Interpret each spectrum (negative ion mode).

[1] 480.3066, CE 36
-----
115.0629/34
168.0408/29
224.0651/55
224.0825/38
255.2297/999 [C16H31O2-]
256.2338/243
257.2334/44
272.9909/40
283.2578/28
418.2911/29
-----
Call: C23H47NO7P-; most likely C23H48NO7P as [M-H]-. No structure assigned. Class: Glycerophospholipids. It comes off at 10.2 min.
Structure candidates for C23H48NO7P [M-H]-, most likely first: 26% CCCCCCCCCCCCCCCC(=O)OCC(O)COP(=O)(O)OCCN(C)C; 5% CCCCCCCCCCCCCCCC(=O)OC(COCC)COP(=O)(O)OCCN; 69% not listed

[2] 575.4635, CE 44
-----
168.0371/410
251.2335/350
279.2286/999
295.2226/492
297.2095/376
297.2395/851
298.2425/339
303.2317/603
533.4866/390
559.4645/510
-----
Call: The ion is C36H63O5-. A better scan would help confirm this. Some main peaks are unassigned, so the spectrum may be mixed. It comes off at 10.7 min.

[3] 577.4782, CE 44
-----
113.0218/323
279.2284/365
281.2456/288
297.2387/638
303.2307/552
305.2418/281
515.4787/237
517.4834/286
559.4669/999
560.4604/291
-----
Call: Ion formula probably C36H65O5-. A better scan would help confirm this. Some main peaks are unassigned, so the spectrum may be mixed. It comes off at 10.6 min.

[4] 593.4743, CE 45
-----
251.2313/194
279.2302/855 [C18H31O2-]
280.2340/204
281.2454/213 [C18H33O2-]
297.2404/999 [C18H33O3-]
298.2439/205
313.2317/386
315.2505/943 [C18H35O4-]
559.4698/211
577.4781/321
-----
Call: Ion formula probably C36H65O6-. This ion alone may not settle the call. It comes off at 10.5 min.

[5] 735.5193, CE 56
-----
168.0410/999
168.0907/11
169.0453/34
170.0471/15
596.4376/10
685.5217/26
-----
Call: Tentatively the lipid SM 34:2;O2 (C39H77N2O6P, [M+Cl]-). A better scan would help confirm this. It comes off at 10.6 min.

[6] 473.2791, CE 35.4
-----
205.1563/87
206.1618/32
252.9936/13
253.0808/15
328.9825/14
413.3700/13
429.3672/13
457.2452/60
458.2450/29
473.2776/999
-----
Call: The ion is C28H42O4P-. A better scan would help confirm this. It comes off at 10.2 min.

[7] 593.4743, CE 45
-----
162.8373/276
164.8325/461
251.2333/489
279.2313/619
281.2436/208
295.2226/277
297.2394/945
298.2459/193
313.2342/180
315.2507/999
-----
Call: Ion formula probably C36H65O6-. It comes off at 10.7 min.

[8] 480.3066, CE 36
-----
152.9898/58
168.0404/38
179.1276/20
224.0674/80 [C7H15NO5P-]
242.0803/22
252.9893/21
255.2304/999 [C16H31O2-]
256.2320/215
283.2615/19
403.3633/24
-----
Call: C23H47NO7P-; most likely C23H48NO7P as [M-H]-. No structure assigned. Class: Glycerophospholipids. A better scan would help confirm this. It comes off at 10.0 min.
Structure candidates for C23H48NO7P [M-H]-, most likely first: 18% CCCCCCCCCCCCCCCC(=O)OCC(O)COP(=O)(O)OCCN(C)C; 4% CCCCCCCCCCCCCCCC(=O)OC(COCC)COP(=O)(O)OCCN; 78% not listed

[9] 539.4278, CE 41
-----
243.1961/412
255.2297/700 [C16H31O2-]
279.2337/398
297.2406/557 [C18H33O3-]
313.2380/424
315.2496/999 [C18H35O4-]
316.2537/324
521.4148/325 [C32H57O5-]
522.4219/225 [C32H58O5-•]
539.4290/219 [precursor]
-----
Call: Ion formula probably C32H59O6-. It comes off at 10.2 min.

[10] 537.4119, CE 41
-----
141.1269/136 [C9H17O-]
179.1766/139
255.2299/554 [C16H31O2-]
297.2410/338 [C18H33O3-]
313.2369/212 [C18H33O4-]
315.2503/999 [C18H35O4-]
316.2556/249
333.2747/132
519.4034/144 [C32H55O5-]
521.4235/143
-----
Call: Ion formula probably C32H57O6-. This spectrum alone may not be enough to confirm it. It comes off at 10.1 min.

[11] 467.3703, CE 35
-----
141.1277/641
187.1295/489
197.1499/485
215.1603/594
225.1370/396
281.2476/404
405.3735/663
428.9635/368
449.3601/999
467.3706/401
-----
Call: Ion formula probably C28H51O5-. Some main peaks are unassigned, so the spectrum may be mixed. It comes off at 10.1 min.

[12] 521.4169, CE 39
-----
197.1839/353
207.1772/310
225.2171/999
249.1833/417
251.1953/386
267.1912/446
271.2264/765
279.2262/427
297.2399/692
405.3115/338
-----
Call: Ion formula probably C32H57O5-. Some main peaks are unassigned, so the spectrum may be mixed. It comes off at 10.4 min.

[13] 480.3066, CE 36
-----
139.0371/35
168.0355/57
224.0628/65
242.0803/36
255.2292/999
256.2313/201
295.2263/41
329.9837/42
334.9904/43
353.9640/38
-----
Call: Ion formula probably C23H47NO7P-. Some main peaks are unassigned, so the spectrum may be mixed. It comes off at 10.7 min.

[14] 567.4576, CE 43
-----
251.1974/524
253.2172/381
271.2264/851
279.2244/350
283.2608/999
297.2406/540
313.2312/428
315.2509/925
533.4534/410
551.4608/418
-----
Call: No annotation. It comes off at 10.3 min.

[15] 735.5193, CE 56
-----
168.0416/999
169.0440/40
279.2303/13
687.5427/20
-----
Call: Tentatively the lipid SM 34:2;O2 (C39H77N2O6P, [M+Cl]-). A better scan would help confirm this. It comes off at 10.8 min.

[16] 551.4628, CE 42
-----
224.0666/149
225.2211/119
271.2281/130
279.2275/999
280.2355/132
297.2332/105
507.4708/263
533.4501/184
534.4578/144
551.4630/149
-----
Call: Ion formula probably C34H63O5-. This spectrum alone may not be enough to confirm it. Some main peaks are unassigned, so the spectrum may be mixed. It comes off at 10.6 min.

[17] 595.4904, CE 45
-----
279.2298/876 [C18H31O2-]
280.2334/277
281.2460/235 [C18H33O2-]
297.2408/697 [C18H33O3-]
313.2346/261 [C18H33O4-]
315.2503/999 [C18H35O4-]
316.2549/173
559.4688/210 [C36H63O4-]
577.4753/287
595.4908/550 [precursor]
-----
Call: Ion formula probably C36H67O6-. This spectrum alone may not be enough to confirm it. It comes off at 10.4 min.

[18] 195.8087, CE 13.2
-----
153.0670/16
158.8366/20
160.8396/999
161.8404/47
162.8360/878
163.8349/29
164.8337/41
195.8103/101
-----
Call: Reads as inorganic or metal-containing ion. It comes off at 10.5 min.

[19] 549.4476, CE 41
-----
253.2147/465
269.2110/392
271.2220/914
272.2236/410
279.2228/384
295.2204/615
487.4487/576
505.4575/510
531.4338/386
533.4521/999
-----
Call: Ion formula probably C34H61O5-. Some main peaks are unassigned, so the spectrum may be mixed. It comes off at 10.5 min.

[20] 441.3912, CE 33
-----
141.1254/308
160.8394/111
171.1011/132 [C9H15O3-]
270.0055/70
281.2468/729 [C18H33O2-]
282.2244/67
282.2498/142
297.2379/199
341.9800/94
441.3896/999 [precursor]
-----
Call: Ion formula probably C27H53O4-. It comes off at 10.1 min.

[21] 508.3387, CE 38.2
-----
141.1214/33
152.9868/40
168.0385/61
204.9627/32
224.0656/99
283.2171/54
283.2623/999 [C18H35O2-]
284.2612/172
285.2603/35
384.9745/31
-----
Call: C25H51NO7P-; most likely C25H52NO7P as [M-H]-. No structure assigned. Class: Glycerophospholipids. A better scan would help confirm this. It comes off at 10.2 min.
Structure candidates for C25H52NO7P [M-H]-, most likely first: 38% CCCCCCCCCCCCCCCCCC(=O)OCC(O)COP(=O)(O)OCCN(C)C; 62% not listed

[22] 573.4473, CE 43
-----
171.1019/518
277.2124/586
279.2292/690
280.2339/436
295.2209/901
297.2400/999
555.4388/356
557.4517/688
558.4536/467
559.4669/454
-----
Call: Ion formula probably C36H61O5-. A better scan would help confirm this. Some main peaks are unassigned, so the spectrum may be mixed. It comes off at 10.5 min.

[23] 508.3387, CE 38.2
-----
152.9954/62 [C3H6O5P-]
168.0385/28
169.0466/20
224.0402/14
224.0672/84 [C7H15NO5P-]
242.0783/25
283.2620/999 [C18H35O2-]
284.2668/195
289.9933/16
306.9900/15
-----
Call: C25H51NO7P-; most likely C25H52NO7P as [M-H]-. No structure assigned. Class: Glycerophospholipids. A better scan would help confirm this. It comes off at 10.0 min.
Structure candidates for C25H52NO7P [M-H]-, most likely first: 43% CCCCCCCCCCCCCCCCCC(=O)OCC(O)COP(=O)(O)OCCN(C)C; 57% not listed

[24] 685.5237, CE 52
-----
168.0411/999 [C4H11NO4P-]
169.0434/33
170.0440/14
-----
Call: Likely the lipid SM 33:2;O2 (C38H75N2O6P, [M-H]-). It comes off at 10.8 min.

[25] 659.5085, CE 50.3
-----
140.0092/100
168.0415/999 [C4H11NO4P-]
169.0417/54
267.2314/36
340.9949/27
345.9378/28
364.9814/28
507.4583/29
533.4386/33
610.9993/36
-----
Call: Likely the lipid SM 31:1;O2 (C36H73N2O6P, [M-H]-). It comes off at 10.8 min.

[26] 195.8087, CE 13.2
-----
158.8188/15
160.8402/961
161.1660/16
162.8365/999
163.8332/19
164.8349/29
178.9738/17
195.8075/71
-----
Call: Reads as inorganic or metal-containing ion. It comes off at 10.0 min.

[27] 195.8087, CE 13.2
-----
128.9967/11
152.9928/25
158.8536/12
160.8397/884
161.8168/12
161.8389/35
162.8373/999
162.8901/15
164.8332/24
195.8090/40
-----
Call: Reads as inorganic or metal-containing ion. It comes off at 10.6 min.

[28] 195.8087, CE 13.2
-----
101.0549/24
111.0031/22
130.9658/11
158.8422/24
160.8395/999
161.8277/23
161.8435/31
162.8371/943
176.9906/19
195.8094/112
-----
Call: Reads as inorganic or metal-containing ion. It comes off at 10.2 min.

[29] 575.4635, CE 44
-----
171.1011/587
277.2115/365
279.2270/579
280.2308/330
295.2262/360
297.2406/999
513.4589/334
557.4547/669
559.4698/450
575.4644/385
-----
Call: Ion formula probably C36H63O5-. It comes off at 10.5 min.

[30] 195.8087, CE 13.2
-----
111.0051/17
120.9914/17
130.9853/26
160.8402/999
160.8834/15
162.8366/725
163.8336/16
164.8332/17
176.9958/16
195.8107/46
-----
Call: Reads as inorganic or metal-containing ion. It comes off at 9.9 min.

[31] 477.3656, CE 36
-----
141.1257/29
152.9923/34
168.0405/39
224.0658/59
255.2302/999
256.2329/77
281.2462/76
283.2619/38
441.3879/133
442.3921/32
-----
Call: Losses from the precursor: HCl to 441.3879. Ranked ion formulas (unconfirmed): C28H49N2O4- (score 0.42, explains 51%). It comes off at 10.1 min.

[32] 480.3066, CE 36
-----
120.9811/44
168.0370/112
224.0671/64 [C7H15NO5P-]
255.2305/999 [C16H31O2-]
256.2032/43
256.2308/133
260.9923/41
272.9898/42
316.9741/49
364.9467/40
-----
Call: C23H47NO7P-; most likely C23H48NO7P as [M-H]-. No structure assigned. Class: Glycerophospholipids. It comes off at 10.4 min.
Structure candidates for C23H48NO7P [M-H]-, most likely first: 38% CCCCCCCCCCCCCCCC(=O)OCC(O)COP(=O)(O)OCCN(C)C; 12% CCCCCCCCCCCCCCCC(=O)OC(COCC)COP(=O)(O)OCCN; 3% CCCCCCCCCCCCCCCC(=O)OCC(CO)OP(=O)(O)OCCN(C)C; 47% not listed

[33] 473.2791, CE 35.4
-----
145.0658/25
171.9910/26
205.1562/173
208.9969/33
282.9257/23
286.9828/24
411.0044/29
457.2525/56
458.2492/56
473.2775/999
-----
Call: The ion is C28H42O4P-. A better scan would help confirm this. It comes off at 10.4 min.

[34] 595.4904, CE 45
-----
168.0407/262 [C8H8O4-•]
171.1012/540 [C9H15O3-]
279.2296/789 [C18H31O2-]
281.2383/222
297.2385/911
315.2504/999 [C18H35O4-]
316.2555/349
559.4695/254 [C36H63O4-]
577.4811/783 [C36H65O5-]
595.4865/549 [precursor]
-----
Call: Ion formula probably C36H67O6-. This spectrum alone may not be enough to confirm it. It comes off at 10.6 min.

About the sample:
Sample origin: Homo sapiens
Acquired on: Agilent 6550 QTOF
Material: follicular fluid
Method: RPLC negative mode
Sample: fertility status: Control; sample source: Follicular fluid
Project: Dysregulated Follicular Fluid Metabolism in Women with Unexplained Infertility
